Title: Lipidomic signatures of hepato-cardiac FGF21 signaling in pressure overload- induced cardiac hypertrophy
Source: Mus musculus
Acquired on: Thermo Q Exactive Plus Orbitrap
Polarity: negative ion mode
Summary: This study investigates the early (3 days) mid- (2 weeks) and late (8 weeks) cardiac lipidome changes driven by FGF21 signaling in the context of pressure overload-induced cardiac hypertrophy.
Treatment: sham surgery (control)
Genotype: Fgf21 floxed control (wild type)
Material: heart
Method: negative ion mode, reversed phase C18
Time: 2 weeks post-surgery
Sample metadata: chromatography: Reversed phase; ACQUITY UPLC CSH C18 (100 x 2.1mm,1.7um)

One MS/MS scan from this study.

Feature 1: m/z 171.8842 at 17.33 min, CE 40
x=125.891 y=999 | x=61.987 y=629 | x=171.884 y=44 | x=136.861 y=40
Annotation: Reads as inorganic or metal-containing ion. Estimated probability 0.80.
